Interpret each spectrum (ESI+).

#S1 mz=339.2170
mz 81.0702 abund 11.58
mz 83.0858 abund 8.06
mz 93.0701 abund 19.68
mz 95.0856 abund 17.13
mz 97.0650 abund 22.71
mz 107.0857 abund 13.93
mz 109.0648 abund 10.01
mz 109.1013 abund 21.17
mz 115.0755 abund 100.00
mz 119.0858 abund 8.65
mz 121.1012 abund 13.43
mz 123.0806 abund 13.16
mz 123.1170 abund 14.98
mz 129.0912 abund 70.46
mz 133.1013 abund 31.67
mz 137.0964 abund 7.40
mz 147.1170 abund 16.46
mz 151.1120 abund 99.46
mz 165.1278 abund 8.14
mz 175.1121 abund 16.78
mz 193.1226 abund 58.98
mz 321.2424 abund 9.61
Best ion formula, uncertain: C19H31O5+. Estimated probability 0.77. It comes off at 601 s.
Assigned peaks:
  193.1226: C12H17O2+
  175.1121: C12H15O+
  165.1278: C11H17O+
  151.1120: C10H15O+
  147.1170: C11H15+
  137.0964: C9H13O+
  129.0912: C7H13O2+
  123.1170: C9H15+
  119.0858: C9H11+
  115.0755: C6H11O2+
  109.1013: C8H13+
  109.0648: C7H9O+
  107.0857: C8H11+
  97.0650: C6H9O+
  95.0856: C7H11+
  93.0701: C7H9+
  83.0858: C6H11+
  81.0702: C6H9+

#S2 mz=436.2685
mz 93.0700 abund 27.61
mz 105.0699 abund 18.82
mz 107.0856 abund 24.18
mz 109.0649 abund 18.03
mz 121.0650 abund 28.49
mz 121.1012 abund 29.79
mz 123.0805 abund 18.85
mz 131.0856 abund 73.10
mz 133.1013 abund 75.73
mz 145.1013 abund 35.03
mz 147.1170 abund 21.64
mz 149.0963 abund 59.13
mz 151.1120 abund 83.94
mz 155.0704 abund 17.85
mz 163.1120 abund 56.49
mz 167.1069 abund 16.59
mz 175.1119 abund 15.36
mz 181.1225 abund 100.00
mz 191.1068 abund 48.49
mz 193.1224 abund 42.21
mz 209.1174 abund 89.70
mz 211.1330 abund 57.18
Low-mass fragments fit 167.1069 C10H15O2+, 163.1120 C11H15O+, 155.0704 C8H11O3+, 151.1120 C10H15O+, 149.0963 C10H13O+, 147.1170 C11H15+, 145.1013 C11H13+, 121.0650 C8H9O+, 109.0649 C7H9O+, 107.0856 C8H11+, 105.0699 C8H9+, 93.0700 C7H9+. Tentative formulas, best first: C24H38NO6+ 0.40. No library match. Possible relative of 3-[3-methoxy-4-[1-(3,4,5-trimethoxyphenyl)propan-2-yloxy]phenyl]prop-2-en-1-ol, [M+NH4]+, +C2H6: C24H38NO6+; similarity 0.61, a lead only. It comes off at 585 s.

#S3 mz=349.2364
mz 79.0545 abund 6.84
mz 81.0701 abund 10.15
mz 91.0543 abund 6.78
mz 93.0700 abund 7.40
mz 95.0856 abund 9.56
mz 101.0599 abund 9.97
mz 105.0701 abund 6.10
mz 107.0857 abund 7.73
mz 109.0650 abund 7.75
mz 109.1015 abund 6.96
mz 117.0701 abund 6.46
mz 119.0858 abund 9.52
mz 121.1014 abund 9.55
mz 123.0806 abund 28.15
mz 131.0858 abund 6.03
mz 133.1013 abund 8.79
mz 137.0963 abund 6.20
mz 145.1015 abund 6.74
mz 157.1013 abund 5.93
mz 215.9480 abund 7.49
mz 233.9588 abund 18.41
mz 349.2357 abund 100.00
Best ion formula, uncertain: C19H34NaO4+. This ion alone may not settle the call. Estimated probability 0.82. It comes off at 603 s.
Assigned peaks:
  349.2357: C19H34NaO4+ precursor
  157.1013: C12H13+
  145.1015: C11H13+
  137.0963: C9H13O+
  119.0858: C9H11+
  117.0701: C9H9+
  109.1015: C8H13+
  109.0650: C7H9O+
  107.0857: C8H11+
  105.0701: C8H9+
  101.0599: C5H9O2+
  95.0856: C7H11+
  93.0700: C7H9+
  91.0543: C7H7+
  81.0701: C6H9+
  79.0545: C6H7+

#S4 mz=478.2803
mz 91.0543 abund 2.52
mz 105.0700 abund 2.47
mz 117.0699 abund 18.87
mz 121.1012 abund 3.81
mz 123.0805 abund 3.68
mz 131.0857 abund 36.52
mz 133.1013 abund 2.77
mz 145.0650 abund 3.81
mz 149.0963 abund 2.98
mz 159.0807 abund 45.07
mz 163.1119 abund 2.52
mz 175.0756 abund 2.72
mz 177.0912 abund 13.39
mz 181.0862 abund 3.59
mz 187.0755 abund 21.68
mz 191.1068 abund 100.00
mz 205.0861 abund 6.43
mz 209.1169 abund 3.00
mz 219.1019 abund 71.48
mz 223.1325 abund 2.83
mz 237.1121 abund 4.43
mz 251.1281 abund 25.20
C26H40NO7+; most likely C26H36O7 as [M+NH4]+. No structure assigned. Estimated probability 0.73. It comes off at 616 s.
Assigned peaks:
  251.1281: C14H19O4+
  237.1121: C13H17O4+
  219.1019: C13H15O3+
  205.0861: C12H13O3+
  191.1068: C12H15O2+
  187.0755: C12H11O2+
  177.0912: C11H13O2+
  159.0807: C11H11O+
  117.0699: C9H9+

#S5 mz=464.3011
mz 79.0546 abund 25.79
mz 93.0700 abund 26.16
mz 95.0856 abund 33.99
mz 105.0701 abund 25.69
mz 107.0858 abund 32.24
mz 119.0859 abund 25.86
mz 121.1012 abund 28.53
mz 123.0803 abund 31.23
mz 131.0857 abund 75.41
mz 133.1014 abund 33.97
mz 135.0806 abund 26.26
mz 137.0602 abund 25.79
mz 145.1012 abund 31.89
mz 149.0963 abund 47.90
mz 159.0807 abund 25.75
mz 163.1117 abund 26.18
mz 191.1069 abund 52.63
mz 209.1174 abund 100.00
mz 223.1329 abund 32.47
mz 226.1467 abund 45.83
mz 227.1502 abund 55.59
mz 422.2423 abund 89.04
Best ion formula, uncertain: C26H42NO6+. Estimated probability 0.59. It comes off at 565 s.
Assigned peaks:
  223.1329: C13H19O3+
  209.1174: C12H17O3+
  191.1069: C12H15O2+
  163.1117: C11H15O+
  159.0807: C11H11O+
  149.0963: C10H13O+
  145.1012: C11H13+
  137.0602: C8H9O2+
  135.0806: C9H11O+
  119.0859: C9H11+
  107.0858: C8H11+
  105.0701: C8H9+
  95.0856: C7H11+
  93.0700: C7H9+
  79.0546: C6H7+

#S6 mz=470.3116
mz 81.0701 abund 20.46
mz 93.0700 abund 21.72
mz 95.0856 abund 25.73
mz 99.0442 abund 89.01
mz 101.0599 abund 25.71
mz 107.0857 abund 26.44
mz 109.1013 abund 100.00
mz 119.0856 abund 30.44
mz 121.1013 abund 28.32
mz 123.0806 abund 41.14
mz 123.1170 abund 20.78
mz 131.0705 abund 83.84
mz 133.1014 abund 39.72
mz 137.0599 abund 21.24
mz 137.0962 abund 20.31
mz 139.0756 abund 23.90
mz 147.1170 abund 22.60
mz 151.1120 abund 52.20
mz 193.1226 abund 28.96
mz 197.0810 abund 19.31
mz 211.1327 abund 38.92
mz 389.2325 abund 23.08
Best ion formula, uncertain: C25H44NO7+. Estimated probability 0.68. It comes off at 627 s.
Assigned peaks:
  389.2325: C23H33O5+ (C2H11NO2 lost)
  211.1327: C12H19O3+
  197.0810: C10H13O4+
  193.1226: C12H17O2+
  151.1120: C10H15O+
  147.1170: C11H15+
  139.0756: C8H11O2+
  137.0962: C9H13O+
  137.0599: C8H9O2+
  131.0705: C6H11O3+
  123.1170: C9H15+
  119.0856: C9H11+
  109.1013: C8H13+
  107.0857: C8H11+
  101.0599: C5H9O2+
  99.0442: C5H7O2+
  95.0856: C7H11+
  93.0700: C7H9+
  81.0701: C6H9+

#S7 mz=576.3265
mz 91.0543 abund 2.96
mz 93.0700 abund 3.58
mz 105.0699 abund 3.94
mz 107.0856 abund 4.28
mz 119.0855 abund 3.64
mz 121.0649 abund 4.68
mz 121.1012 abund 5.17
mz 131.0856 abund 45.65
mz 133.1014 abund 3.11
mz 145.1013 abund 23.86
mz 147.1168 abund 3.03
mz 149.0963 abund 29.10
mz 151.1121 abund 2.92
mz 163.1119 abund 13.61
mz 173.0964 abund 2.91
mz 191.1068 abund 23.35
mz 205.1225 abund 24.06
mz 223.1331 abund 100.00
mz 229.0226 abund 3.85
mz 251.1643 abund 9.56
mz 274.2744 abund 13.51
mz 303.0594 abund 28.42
Low-mass fragments fit 163.1119 C11H15O+, 149.0963 C10H13O+, 145.1013 C11H13+. No confident formula. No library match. It comes off at 607 s.

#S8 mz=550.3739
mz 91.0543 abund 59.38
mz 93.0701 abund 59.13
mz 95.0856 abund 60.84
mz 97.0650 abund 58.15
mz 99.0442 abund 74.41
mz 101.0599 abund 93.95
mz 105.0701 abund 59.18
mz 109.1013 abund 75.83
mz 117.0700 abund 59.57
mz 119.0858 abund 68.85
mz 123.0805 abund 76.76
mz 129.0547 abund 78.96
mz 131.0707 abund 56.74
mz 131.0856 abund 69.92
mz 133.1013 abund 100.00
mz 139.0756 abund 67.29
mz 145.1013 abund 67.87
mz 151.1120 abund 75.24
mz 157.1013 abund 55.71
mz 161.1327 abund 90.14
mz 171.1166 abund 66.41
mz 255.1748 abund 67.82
Best ion formula, uncertain: C31H52NO7+. Estimated probability 0.85. It comes off at 628 s.
Assigned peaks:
  255.1748: C18H23O+
  171.1166: C13H15+
  161.1327: C12H17+
  157.1013: C12H13+
  151.1120: C10H15O+
  145.1013: C11H13+
  139.0756: C8H11O2+
  131.0707: C6H11O3+
  129.0547: C6H9O3+
  119.0858: C9H11+
  117.0700: C9H9+
  109.1013: C8H13+
  105.0701: C8H9+
  101.0599: C5H9O2+
  99.0442: C5H7O2+
  97.0650: C6H9O+
  95.0856: C7H11+
  93.0701: C7H9+
  91.0543: C7H7+

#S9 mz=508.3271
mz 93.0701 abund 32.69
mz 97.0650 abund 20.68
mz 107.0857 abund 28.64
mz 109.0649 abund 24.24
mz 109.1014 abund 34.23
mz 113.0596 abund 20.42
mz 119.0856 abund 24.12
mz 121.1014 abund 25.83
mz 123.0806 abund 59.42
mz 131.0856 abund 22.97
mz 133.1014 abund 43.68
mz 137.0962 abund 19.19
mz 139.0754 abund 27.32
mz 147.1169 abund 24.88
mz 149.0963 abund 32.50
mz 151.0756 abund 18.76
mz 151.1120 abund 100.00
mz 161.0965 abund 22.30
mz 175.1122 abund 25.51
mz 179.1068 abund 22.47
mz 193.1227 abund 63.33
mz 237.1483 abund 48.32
Best ion formula, uncertain: C28H46NO7+. Estimated probability 0.90. It comes off at 620 s.
Assigned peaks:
  237.1483: C14H21O3+
  193.1227: C12H17O2+
  179.1068: C11H15O2+
  175.1122: C12H15O+
  161.0965: C11H13O+
  151.1120: C10H15O+
  151.0756: C9H11O2+
  149.0963: C10H13O+
  147.1169: C11H15+
  139.0754: C8H11O2+
  137.0962: C9H13O+
  119.0856: C9H11+
  113.0596: C6H9O2+
  109.1014: C8H13+
  109.0649: C7H9O+
  107.0857: C8H11+
  97.0650: C6H9O+
  93.0701: C7H9+

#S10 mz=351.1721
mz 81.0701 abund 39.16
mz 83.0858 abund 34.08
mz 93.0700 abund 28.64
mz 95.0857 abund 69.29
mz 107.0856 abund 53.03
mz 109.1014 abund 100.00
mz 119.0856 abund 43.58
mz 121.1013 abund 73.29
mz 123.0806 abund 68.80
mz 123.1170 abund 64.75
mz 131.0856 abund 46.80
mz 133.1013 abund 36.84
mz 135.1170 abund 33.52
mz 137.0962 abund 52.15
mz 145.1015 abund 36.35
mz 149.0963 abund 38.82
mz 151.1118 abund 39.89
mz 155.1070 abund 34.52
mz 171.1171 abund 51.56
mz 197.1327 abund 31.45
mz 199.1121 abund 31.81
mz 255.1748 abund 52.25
Best ion formula, uncertain: C21H28KO2+. This ion alone may not settle the call. Estimated probability 0.85. It comes off at 635 s.
Assigned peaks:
  255.1748: C18H23O+ (C3H5KO lost)
  199.1121: C14H15O+
  197.1327: C15H17+
  171.1171: C13H15+
  155.1070: C9H15O2+
  151.1118: C10H15O+
  149.0963: C10H13O+
  145.1015: C11H13+
  137.0962: C9H13O+
  135.1170: C10H15+
  123.1170: C9H15+
  119.0856: C9H11+
  109.1014: C8H13+
  107.0856: C8H11+
  95.0857: C7H11+
  93.0700: C7H9+
  83.0858: C6H11+
  81.0701: C6H9+

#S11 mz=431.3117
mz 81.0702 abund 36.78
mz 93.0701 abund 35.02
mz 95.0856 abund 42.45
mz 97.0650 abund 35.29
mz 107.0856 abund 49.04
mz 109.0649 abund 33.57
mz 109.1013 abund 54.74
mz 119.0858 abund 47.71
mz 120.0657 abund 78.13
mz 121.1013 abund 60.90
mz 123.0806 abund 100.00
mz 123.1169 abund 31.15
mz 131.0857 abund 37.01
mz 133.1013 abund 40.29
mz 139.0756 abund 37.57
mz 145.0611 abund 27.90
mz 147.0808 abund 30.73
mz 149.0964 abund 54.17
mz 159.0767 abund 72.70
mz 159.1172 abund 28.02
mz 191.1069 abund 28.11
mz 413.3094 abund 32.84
C22H43N2O6+; most likely C22H42N2O6 as [M+H]+. No structure assigned. This scan alone may not settle the call. Estimated probability 0.88. It comes off at 614 s.
Candidates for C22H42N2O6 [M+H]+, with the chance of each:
  N-3-hydroxy-13-methyl-hexadecanoyl glycyl-serine, CC(C)CCCCCCCCCCCC(O)CC(=O)NCC(=O)NC(CO)C(=O)O 30%
  CCCCCCCCCCCCCCC(O)CC(=O)NCC(=O)NC(CO)C(=O)O (in silico) 3%
  CCCC(C)CCCCCCCCCC(O)CC(=O)NCC(=O)NC(CO)C(=O)O 3%
  not listed 64%
Assigned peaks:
  191.1069: C12H15O2+
  159.1172: C12H15+
  159.0767: C6H11N2O3+
  149.0964: C10H13O+
  147.0808: C10H11O+
  145.0611: C5H9N2O3+
  139.0756: C8H11O2+
  123.1169: C9H15+
  120.0657: C4H10NO3+
  119.0858: C9H11+
  109.1013: C8H13+
  109.0649: C7H9O+
  107.0856: C8H11+
  97.0650: C6H9O+
  95.0856: C7H11+
  93.0701: C7H9+
  81.0702: C6H9+

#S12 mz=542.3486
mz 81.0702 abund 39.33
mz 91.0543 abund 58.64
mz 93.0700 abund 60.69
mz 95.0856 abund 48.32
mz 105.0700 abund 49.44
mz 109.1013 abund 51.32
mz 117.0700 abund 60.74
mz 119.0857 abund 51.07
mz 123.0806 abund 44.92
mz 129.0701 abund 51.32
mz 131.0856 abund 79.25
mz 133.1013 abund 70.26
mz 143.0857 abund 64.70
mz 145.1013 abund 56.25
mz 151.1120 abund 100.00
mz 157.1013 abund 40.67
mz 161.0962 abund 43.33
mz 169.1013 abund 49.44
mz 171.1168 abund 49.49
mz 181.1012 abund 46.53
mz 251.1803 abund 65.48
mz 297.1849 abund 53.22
Tentative formulas, best first: C32H48NO6+ 0.61. Under C32H48NO6+: assigned ions: 297.1849 C20H25O2+, 251.1803 C19H23+, 181.1012 C14H13+, 171.1168 C13H15+, 169.1013 C13H13+, 161.0962 C11H13O+, 157.1013 C12H13+, 151.1120 C10H15O+, 145.1013 C11H13+, 143.0857 C11H11+, 129.0701 C10H9+, 119.0857 C9H11+, 117.0700 C9H9+, 109.1013 C8H13+, 105.0700 C8H9+, 95.0856 C7H11+, 93.0700 C7H9+, 91.0543 C7H7+, 81.0702 C6H9+. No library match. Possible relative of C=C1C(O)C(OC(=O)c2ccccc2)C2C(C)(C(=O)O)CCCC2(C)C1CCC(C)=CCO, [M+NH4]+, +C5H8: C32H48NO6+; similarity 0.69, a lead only. It comes off at 631 s.

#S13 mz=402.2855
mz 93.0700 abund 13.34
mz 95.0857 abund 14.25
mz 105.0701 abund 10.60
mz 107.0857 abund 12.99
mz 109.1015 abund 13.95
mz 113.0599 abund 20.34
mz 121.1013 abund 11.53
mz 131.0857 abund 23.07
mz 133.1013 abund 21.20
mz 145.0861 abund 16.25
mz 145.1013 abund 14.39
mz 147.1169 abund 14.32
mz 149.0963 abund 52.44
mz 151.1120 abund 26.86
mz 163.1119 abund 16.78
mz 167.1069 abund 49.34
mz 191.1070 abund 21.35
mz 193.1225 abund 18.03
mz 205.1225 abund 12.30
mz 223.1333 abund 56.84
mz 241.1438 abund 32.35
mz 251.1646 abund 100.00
Best ion formula, uncertain: C21H40NO6+. This ion alone may not settle the call. Estimated probability 0.80. It comes off at 564 s.
Assigned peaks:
  241.1438: C13H21O4+
  205.1225: C13H17O2+
  193.1225: C12H17O2+
  191.1070: C12H15O2+
  167.1069: C10H15O2+
  163.1119: C11H15O+
  151.1120: C10H15O+
  149.0963: C10H13O+
  147.1169: C11H15+
  145.1013: C11H13+
  145.0861: C7H13O3+
  113.0599: C6H9O2+
  109.1015: C8H13+
  107.0857: C8H11+
  105.0701: C8H9+
  95.0857: C7H11+
  93.0700: C7H9+

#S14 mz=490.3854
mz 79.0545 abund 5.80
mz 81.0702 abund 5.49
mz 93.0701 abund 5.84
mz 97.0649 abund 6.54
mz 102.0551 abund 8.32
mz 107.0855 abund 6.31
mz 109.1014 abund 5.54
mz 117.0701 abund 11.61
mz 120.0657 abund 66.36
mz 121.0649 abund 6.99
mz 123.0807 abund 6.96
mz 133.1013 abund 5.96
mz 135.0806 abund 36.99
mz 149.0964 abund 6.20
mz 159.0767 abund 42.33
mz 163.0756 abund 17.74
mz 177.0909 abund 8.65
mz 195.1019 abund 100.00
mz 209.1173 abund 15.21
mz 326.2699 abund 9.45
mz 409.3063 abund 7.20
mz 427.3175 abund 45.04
Low-mass fragments fit 159.0767 C6H11N2O3+, 149.0964 C10H13O+, 135.0806 C9H11O+, 121.0649 C8H9O+, 120.0657 C4H10NO3+, 117.0701 C9H9+, 109.1014 C8H13+, 107.0855 C8H11+, 102.0551 C4H8NO2+, 97.0649 C6H9O+, 93.0701 C7H9+, 81.0702 C6H9+, 79.0545 C6H7+. Tentative formulas, best first: C25H52N3O6+ 0.27. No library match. It comes off at 625 s.

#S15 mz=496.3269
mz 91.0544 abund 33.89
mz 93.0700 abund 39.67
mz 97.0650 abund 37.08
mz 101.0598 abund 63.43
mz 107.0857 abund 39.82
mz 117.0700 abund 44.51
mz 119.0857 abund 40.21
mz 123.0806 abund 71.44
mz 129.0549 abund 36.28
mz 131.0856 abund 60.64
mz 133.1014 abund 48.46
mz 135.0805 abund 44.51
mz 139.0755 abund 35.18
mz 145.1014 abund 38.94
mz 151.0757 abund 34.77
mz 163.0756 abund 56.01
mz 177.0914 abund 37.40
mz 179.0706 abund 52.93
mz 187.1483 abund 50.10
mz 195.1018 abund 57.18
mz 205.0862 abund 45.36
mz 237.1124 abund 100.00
C27H46NO7+; most likely C27H42O7 as [M+NH4]+. No structure assigned. Estimated probability 0.85. It comes off at 604 s.
Assigned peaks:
  237.1124: C13H17O4+
  205.0862: C12H13O3+
  195.1018: C11H15O3+
  187.1483: C14H19+
  179.0706: C10H11O3+
  177.0914: C11H13O2+
  163.0756: C10H11O2+
  151.0757: C9H11O2+
  145.1014: C11H13+
  139.0755: C8H11O2+
  135.0805: C9H11O+
  129.0549: C6H9O3+
  119.0857: C9H11+
  117.0700: C9H9+
  107.0857: C8H11+
  101.0598: C5H9O2+
  97.0650: C6H9O+
  93.0700: C7H9+
  91.0544: C7H7+

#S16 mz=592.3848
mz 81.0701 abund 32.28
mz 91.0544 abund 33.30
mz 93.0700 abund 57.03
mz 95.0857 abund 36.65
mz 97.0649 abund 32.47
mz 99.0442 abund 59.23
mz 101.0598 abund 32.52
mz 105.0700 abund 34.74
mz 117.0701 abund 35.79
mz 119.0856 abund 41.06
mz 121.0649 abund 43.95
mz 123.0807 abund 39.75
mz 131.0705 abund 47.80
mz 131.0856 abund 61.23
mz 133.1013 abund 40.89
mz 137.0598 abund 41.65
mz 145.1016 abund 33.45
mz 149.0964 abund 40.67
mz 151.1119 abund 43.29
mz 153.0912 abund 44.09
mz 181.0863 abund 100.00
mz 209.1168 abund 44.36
Best ion formula, uncertain: C33H54NO8+. Estimated probability 0.86. It comes off at 629 s.
Assigned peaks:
  209.1168: C12H17O3+
  181.0863: C10H13O3+
  153.0912: C9H13O2+
  151.1119: C10H15O+
  149.0964: C10H13O+
  145.1016: C11H13+
  137.0598: C8H9O2+
  131.0705: C6H11O3+
  121.0649: C8H9O+
  119.0856: C9H11+
  117.0701: C9H9+
  105.0700: C8H9+
  101.0598: C5H9O2+
  99.0442: C5H7O2+
  97.0649: C6H9O+
  95.0857: C7H11+
  93.0700: C7H9+
  91.0544: C7H7+
  81.0701: C6H9+

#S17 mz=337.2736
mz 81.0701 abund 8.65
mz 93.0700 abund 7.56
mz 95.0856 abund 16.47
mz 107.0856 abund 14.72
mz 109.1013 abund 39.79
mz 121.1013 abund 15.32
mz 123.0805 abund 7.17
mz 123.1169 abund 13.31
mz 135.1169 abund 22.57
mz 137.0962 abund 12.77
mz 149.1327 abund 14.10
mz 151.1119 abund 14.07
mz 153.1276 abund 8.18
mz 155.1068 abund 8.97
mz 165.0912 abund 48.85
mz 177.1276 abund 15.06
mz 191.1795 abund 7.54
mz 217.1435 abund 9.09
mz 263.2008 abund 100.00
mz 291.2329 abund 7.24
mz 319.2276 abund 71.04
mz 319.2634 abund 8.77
Best ion formula, uncertain: C21H37O3+. Estimated probability 0.87. It comes off at 636 s.
Assigned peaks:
  319.2634: C21H35O2+ (H2O lost)
  291.2329: C19H31O2+ (C2H6O lost)
  263.2008: C17H27O2+ (C4H10O lost)
  191.1795: C14H23+
  177.1276: C12H17O+
  165.0912: C10H13O2+
  155.1068: C9H15O2+
  153.1276: C10H17O+
  151.1119: C10H15O+
  149.1327: C11H17+
  137.0962: C9H13O+
  135.1169: C10H15+
  123.1169: C9H15+
  109.1013: C8H13+
  107.0856: C8H11+
  95.0856: C7H11+
  93.0700: C7H9+
  81.0701: C6H9+

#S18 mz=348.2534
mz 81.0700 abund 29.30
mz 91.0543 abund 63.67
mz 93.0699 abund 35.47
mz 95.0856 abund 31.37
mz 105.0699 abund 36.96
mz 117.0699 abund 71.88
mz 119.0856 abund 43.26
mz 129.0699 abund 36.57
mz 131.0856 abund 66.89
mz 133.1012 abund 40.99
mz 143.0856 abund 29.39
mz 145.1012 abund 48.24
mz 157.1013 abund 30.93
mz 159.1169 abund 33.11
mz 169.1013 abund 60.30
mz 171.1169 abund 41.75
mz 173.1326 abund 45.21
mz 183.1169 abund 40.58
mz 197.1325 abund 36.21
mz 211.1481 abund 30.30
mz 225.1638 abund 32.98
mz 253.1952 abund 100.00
C21H34NO3+; most likely C21H30O3 as [M+NH4]+. No structure assigned. Estimated probability 0.86. It comes off at 633 s.
Assigned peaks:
  253.1952: C19H25+ (C2H9NO3 lost)
  183.1169: C14H15+
  173.1326: C13H17+
  171.1169: C13H15+
  169.1013: C13H13+
  159.1169: C12H15+
  157.1013: C12H13+
  145.1012: C11H13+
  143.0856: C11H11+
  129.0699: C10H9+
  119.0856: C9H11+
  117.0699: C9H9+
  105.0699: C8H9+
  95.0856: C7H11+
  93.0699: C7H9+
  91.0543: C7H7+
  81.0700: C6H9+

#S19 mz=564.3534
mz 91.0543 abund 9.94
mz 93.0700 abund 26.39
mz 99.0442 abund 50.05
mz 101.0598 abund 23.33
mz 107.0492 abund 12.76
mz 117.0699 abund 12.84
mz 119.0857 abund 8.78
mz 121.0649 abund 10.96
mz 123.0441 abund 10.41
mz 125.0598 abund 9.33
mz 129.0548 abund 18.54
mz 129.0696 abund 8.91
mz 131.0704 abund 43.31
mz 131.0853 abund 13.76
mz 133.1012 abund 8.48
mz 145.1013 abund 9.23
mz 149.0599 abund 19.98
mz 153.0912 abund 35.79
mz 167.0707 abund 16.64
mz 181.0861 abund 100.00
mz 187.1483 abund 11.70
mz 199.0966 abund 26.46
C31H50NO8+; most likely C31H46O8 as [M+NH4]+. No structure assigned. Estimated probability 0.83. It comes off at 628 s.
Assigned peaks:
  199.0966: C10H15O4+
  187.1483: C14H19+
  181.0861: C10H13O3+
  167.0707: C9H11O3+
  153.0912: C9H13O2+
  149.0599: C9H9O2+
  145.1013: C11H13+
  131.0704: C6H11O3+
  129.0696: C10H9+
  129.0548: C6H9O3+
  125.0598: C7H9O2+
  123.0441: C7H7O2+
  121.0649: C8H9O+
  119.0857: C9H11+
  117.0699: C9H9+
  107.0492: C7H7O+
  101.0598: C5H9O2+
  99.0442: C5H7O2+
  93.0700: C7H9+
  91.0543: C7H7+

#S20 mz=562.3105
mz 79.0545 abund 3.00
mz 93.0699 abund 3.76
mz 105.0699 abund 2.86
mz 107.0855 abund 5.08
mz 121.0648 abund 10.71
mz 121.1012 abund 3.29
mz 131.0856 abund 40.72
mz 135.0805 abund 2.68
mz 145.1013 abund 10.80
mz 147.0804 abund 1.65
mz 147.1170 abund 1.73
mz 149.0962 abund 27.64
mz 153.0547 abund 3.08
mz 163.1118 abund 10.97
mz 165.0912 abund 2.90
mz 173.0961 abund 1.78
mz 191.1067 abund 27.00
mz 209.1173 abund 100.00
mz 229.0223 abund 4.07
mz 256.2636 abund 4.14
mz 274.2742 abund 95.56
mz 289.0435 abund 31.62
Low-mass fragments fit 163.1118 C11H15O+, 149.0962 C10H13O+, 145.1013 C11H13+, 121.0648 C8H9O+, 107.0855 C8H11+. No confident formula. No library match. It comes off at 584 s.

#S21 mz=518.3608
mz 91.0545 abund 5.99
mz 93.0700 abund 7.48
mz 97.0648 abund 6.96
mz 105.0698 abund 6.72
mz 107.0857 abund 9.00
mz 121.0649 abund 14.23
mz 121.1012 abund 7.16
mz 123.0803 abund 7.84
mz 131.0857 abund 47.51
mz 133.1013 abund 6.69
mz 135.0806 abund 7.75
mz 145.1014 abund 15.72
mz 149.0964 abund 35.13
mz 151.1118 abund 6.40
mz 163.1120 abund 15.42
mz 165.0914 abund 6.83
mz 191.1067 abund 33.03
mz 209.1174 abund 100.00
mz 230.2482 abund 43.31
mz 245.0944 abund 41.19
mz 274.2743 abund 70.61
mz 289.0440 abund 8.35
Tentative formulas, best first: C27H53NO6P+ 0.55. If right, neutral C27H52NO6P, [M+H]+. Under C27H53NO6P+: assigned ions: 274.2743 C16H36NO2+, 245.0944 C11H18O4P+, 230.2482 C14H32NO+, 209.1174 C12H17O3+, 191.1067 C12H15O2+, 165.0914 C10H13O2+, 163.1120 C11H15O+, 151.1118 C10H15O+, 149.0964 C10H13O+, 145.1014 C11H13+, 135.0806 C9H11O+, 121.0649 C8H9O+, 107.0857 C8H11+, 105.0698 C8H9+, 97.0648 C6H9O+, 93.0700 C7H9+, 91.0545 C7H7+. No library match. It comes off at 584 s.

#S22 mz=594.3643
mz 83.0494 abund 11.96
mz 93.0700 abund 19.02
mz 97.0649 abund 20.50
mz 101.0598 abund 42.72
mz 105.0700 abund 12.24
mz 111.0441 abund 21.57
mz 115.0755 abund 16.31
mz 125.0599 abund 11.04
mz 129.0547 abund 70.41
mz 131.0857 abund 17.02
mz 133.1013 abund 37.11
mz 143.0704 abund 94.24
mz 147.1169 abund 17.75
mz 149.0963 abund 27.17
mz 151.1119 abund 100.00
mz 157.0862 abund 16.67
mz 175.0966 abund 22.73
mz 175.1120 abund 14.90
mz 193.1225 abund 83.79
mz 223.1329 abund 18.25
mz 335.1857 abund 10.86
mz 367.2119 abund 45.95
Best ion formula, uncertain: C32H52NO9+. Estimated probability 0.81. It comes off at 631 s.
Assigned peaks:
  367.2119: C20H31O6+
  335.1857: C19H27O5+
  223.1329: C13H19O3+
  193.1225: C12H17O2+
  175.1120: C12H15O+
  175.0966: C8H15O4+
  157.0862: C8H13O3+
  151.1119: C10H15O+
  149.0963: C10H13O+
  147.1169: C11H15+
  143.0704: C7H11O3+
  129.0547: C6H9O3+
  125.0599: C7H9O2+
  115.0755: C6H11O2+
  111.0441: C6H7O2+
  105.0700: C8H9+
  101.0598: C5H9O2+
  97.0649: C6H9O+
  93.0700: C7H9+
  83.0494: C5H7O+

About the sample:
Source: Pseudo-nitzschia cuspidata
Acquired on: Q Exactive
Treatment: jasmonic acid
Method: Q Exactive
Data set: 220420 PcuspJA EnvMetabOrbi
Tags: Ocean
